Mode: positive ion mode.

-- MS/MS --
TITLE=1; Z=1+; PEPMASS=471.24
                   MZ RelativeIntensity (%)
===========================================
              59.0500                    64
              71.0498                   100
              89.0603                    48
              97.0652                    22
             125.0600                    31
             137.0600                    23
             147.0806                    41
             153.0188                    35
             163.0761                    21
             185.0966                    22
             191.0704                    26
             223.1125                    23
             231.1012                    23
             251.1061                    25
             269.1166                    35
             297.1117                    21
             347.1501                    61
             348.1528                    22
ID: By mass alone: 137.0600 C8H9O2+, 125.0600 C7H9O2+, 97.0652 C6H9O+, 89.0603 C4H9O2+. Formula: undetermined. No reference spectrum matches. Retention 2.8 min.

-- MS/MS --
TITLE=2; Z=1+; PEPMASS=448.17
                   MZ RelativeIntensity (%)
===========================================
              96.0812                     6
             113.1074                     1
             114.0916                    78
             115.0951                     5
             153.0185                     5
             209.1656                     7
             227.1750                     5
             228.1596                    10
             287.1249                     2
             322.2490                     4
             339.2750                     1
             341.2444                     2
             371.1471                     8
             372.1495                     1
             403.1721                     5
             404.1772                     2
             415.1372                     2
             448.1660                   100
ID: By mass alone: 114.0916 C6H12NO+, 96.0812 C6H10N+. Formula: undetermined. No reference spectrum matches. Retention 2.8 min.

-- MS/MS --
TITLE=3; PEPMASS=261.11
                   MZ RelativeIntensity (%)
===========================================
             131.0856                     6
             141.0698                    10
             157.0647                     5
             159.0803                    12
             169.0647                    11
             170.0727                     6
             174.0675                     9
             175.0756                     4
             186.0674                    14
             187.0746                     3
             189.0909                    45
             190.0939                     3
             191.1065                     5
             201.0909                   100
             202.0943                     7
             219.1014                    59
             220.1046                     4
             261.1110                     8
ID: By mass alone: 131.0856 C10H11+. Formula: undetermined. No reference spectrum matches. Retention 2.8 min.

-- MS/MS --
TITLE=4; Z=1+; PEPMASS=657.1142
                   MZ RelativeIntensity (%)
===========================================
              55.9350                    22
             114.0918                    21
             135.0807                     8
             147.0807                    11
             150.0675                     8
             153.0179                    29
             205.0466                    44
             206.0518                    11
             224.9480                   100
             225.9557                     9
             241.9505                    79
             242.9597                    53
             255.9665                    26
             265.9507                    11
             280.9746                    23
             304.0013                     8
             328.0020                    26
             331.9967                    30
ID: By mass alone: 135.0807 C9H11O+, 114.0918 C6H12NO+. Formula: undetermined. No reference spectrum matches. Retention 2.8 min.

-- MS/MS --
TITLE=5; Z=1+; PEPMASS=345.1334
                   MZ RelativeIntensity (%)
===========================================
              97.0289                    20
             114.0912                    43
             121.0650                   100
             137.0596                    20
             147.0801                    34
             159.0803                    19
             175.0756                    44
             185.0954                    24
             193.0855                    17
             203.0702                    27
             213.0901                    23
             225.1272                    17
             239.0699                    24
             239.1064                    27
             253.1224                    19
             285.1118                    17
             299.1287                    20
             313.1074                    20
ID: By mass alone: 159.0803 C11H11O+, 147.0801 C10H11O+, 121.0650 C8H9O+, 114.0912 C6H12NO+, 97.0289 C5H5O2+. Formula: undetermined. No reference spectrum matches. Retention 2.8 min.

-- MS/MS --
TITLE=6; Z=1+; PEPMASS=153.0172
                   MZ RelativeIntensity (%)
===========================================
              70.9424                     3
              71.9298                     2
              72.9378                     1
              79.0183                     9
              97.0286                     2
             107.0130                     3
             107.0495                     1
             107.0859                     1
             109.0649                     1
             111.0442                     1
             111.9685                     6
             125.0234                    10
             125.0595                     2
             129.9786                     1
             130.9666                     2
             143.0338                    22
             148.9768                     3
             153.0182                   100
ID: By mass alone: 125.0234 C6H5O3+, 97.0286 C5H5O2+, 79.0183 C5H3O+. Formula: undetermined. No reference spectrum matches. Retention 2.8 min.

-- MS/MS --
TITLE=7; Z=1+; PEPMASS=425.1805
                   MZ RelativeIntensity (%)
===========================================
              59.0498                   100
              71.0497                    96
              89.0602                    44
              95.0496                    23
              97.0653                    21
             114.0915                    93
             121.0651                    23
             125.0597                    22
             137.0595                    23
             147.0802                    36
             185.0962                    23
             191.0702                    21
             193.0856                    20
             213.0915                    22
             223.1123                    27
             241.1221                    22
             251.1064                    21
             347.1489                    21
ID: By mass alone: 147.0802 C10H11O+, 125.0597 C7H9O2+, 121.0651 C8H9O+, 114.0915 C6H12NO+, 97.0653 C6H9O+, 95.0496 C6H7O+, 89.0602 C4H9O2+, 71.0497 C4H7O+. Formula: undetermined. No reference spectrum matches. Retention 2.8 min.

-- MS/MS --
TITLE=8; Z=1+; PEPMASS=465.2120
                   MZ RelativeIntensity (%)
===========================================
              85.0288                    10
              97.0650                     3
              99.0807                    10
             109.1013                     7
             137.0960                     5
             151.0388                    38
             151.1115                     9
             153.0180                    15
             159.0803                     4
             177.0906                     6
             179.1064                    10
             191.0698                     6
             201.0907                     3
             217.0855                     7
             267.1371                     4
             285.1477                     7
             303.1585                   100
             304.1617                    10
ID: By mass alone: 151.1115 C10H15O+, 151.0388 C8H7O3+, 137.0960 C9H13O+, 109.1013 C8H13+, 99.0807 C6H11O+, 85.0288 C4H5O2+. Formula: undetermined. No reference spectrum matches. Retention 2.8 min.

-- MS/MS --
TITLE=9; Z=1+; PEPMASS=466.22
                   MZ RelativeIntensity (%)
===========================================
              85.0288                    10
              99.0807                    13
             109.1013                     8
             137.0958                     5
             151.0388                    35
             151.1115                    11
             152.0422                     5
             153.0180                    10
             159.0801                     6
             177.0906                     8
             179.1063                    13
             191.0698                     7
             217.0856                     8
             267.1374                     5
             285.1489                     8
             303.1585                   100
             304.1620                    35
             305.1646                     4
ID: By mass alone: 151.1115 C10H15O+, 151.0388 C8H7O3+, 137.0958 C9H13O+, 109.1013 C8H13+, 99.0807 C6H11O+, 85.0288 C4H5O2+. Formula: undetermined. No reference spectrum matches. Retention 2.8 min.

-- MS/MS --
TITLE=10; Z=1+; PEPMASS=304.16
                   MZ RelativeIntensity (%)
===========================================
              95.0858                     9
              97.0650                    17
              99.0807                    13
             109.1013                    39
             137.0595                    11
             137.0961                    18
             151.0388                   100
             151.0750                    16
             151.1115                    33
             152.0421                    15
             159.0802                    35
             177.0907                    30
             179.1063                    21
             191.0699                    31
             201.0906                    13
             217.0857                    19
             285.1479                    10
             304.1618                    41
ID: By mass alone: 99.0807 C6H11O+, 97.0650 C6H9O+, 95.0858 C7H11+. Formula: undetermined. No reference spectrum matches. Retention 2.8 min.

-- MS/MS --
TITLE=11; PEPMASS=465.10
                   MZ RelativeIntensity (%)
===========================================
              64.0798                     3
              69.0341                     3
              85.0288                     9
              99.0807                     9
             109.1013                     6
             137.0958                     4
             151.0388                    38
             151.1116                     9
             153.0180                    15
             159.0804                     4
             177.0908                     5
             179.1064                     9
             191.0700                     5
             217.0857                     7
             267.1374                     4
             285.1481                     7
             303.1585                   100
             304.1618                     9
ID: By mass alone: 151.1116 C10H15O+, 151.0388 C8H7O3+, 109.1013 C8H13+, 99.0807 C6H11O+, 85.0288 C4H5O2+. Formula: undetermined. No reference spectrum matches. Retention 2.9 min.

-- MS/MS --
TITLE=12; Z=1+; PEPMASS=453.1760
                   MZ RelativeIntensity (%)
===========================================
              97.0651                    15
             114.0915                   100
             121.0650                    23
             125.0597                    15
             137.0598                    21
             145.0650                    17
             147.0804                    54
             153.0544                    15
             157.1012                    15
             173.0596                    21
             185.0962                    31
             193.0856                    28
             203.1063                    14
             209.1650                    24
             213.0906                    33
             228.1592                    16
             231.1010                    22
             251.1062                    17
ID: By mass alone: 157.1012 C12H13+, 153.0544 C8H9O3+, 125.0597 C7H9O2+, 121.0650 C8H9O+, 114.0915 C6H12NO+, 97.0651 C6H9O+. Formula: undetermined. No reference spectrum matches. Retention 2.9 min.

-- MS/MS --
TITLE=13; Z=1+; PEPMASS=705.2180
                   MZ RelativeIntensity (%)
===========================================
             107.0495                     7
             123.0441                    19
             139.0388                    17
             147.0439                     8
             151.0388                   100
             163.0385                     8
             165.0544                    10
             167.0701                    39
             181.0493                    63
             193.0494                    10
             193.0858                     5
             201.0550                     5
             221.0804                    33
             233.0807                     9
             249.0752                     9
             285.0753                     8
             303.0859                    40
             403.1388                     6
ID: By mass alone: 151.0388 C8H7O3+, 139.0388 C7H7O3+, 123.0441 C7H7O2+, 107.0495 C7H7O+. Formula: undetermined. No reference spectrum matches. Retention 2.9 min.

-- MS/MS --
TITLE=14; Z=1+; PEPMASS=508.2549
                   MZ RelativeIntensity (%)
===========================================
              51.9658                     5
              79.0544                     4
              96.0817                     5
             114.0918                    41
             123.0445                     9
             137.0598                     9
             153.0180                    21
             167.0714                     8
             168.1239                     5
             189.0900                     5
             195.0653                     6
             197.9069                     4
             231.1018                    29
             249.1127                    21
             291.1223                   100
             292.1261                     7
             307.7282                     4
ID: By mass alone: 123.0445 C7H7O2+, 114.0918 C6H12NO+. Formula: undetermined. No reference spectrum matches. Retention 2.9 min.

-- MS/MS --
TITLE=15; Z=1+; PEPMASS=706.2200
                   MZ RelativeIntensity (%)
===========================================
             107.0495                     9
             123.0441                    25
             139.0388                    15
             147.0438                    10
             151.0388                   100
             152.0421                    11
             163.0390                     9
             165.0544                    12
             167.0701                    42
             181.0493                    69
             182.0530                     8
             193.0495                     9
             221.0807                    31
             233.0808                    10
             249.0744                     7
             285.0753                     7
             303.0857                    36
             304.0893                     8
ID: By mass alone: 151.0388 C8H7O3+, 139.0388 C7H7O3+, 123.0441 C7H7O2+, 107.0495 C7H7O+. Formula: undetermined. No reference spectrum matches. Retention 2.9 min.

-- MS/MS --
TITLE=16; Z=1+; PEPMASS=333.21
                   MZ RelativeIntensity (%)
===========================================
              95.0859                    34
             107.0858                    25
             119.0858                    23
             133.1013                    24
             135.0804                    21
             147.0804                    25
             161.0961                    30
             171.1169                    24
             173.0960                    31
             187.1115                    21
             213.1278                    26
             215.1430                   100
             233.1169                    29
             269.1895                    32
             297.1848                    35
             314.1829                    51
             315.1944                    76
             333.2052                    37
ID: Probably not a sample metabolite as such: calcium adduct ion, CaC16H36NOCl+. Retention 2.9 min.

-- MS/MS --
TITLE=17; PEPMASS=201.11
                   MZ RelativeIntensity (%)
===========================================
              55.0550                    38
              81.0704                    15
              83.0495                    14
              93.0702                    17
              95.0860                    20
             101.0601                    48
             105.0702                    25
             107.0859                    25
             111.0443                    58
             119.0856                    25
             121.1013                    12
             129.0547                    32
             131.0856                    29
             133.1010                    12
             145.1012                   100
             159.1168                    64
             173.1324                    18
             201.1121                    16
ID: By mass alone: 129.0547 C6H9O3+. Formula: undetermined. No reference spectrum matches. Retention 3.0 min.

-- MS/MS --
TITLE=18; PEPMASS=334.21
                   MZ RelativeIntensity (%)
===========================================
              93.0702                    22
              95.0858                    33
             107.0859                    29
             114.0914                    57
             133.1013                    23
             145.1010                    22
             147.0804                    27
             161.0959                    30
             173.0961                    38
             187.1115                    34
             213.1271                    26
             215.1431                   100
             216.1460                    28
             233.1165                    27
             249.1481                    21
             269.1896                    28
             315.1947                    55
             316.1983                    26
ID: Ion formula probably C20H29O4+. The selected precursor is its M+1 isotope peak. Retention 3.0 min.

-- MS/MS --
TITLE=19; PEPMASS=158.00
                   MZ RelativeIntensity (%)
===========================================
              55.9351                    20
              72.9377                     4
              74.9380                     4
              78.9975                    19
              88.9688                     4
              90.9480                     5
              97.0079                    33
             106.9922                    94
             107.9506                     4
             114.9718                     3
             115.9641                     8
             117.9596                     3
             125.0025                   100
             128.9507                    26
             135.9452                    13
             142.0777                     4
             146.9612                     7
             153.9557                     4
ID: Likely inorganic or metal-containing ion. Retention 3.0 min.

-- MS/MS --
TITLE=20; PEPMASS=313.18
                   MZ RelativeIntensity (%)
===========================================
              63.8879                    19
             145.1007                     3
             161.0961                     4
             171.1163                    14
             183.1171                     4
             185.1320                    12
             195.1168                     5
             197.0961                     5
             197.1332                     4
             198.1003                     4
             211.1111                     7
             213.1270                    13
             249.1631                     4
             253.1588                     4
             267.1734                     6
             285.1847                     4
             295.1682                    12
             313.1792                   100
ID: Formula: undetermined. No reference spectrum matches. Retention 3.0 min.

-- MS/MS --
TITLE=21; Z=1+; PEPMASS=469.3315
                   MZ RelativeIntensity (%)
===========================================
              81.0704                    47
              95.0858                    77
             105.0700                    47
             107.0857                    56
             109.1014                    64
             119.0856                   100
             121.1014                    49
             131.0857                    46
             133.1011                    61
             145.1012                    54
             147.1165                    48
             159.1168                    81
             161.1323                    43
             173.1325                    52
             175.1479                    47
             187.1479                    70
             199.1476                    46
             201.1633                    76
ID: By mass alone: 173.1325 C13H17+, 161.1323 C12H17+, 159.1168 C12H15+, 147.1165 C11H15+, 145.1012 C11H13+, 131.0857 C10H11+, 119.0856 C9H11+, 109.1014 C8H13+, 107.0857 C8H11+, 105.0700 C8H9+, 95.0858 C7H11+, 81.0704 C6H9+. Formula: undetermined. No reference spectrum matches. Retention 3.0 min.

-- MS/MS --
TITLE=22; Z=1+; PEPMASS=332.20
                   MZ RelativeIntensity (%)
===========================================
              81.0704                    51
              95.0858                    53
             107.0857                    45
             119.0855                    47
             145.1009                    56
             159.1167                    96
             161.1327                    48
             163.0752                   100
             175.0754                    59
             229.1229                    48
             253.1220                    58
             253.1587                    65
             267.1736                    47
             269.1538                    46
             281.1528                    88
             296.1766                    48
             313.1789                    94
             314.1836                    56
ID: By mass alone: 161.1327 C12H17+, 159.1167 C12H15+, 145.1009 C11H13+, 119.0855 C9H11+, 107.0857 C8H11+, 95.0858 C7H11+, 81.0704 C6H9+. Formula: undetermined. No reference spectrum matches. Retention 3.0 min.

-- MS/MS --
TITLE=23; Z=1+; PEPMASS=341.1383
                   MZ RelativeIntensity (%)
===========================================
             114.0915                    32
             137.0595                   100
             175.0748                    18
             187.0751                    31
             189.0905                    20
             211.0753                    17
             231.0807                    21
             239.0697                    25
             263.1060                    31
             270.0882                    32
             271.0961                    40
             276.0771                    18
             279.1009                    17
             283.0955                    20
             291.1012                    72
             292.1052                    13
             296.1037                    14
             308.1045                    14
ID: By mass alone: 114.0915 C6H12NO+. Formula: undetermined. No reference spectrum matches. Retention 3.0 min.

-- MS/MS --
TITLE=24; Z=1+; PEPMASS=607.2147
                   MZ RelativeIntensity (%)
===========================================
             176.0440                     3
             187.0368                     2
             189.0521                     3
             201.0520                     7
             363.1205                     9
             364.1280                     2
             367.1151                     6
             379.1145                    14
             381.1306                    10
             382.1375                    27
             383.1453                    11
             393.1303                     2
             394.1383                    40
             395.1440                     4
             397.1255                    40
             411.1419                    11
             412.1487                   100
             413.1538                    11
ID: Formula: undetermined. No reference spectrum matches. Retention 3.0 min.

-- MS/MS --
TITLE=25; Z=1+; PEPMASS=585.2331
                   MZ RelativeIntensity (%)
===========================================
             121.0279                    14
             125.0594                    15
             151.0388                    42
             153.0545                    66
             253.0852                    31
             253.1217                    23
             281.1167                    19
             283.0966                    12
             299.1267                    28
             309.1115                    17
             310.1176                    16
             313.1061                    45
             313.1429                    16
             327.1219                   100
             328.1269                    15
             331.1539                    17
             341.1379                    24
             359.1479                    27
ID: By mass alone: 153.0545 C8H9O3+, 151.0388 C8H7O3+, 125.0594 C7H9O2+. Formula: undetermined. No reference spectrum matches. Retention 3.0 min.

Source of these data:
Organism: Euphorbiaceae
MS platform: Q-Exactive Plus
Preparation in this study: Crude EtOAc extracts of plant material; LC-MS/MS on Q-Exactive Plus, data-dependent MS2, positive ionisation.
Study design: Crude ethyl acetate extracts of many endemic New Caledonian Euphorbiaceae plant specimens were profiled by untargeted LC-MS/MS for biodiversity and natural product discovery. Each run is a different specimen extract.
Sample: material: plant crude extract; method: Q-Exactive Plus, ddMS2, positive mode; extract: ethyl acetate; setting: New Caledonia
Data set: New Caledonian Euphorbiaceae part2
MassIVE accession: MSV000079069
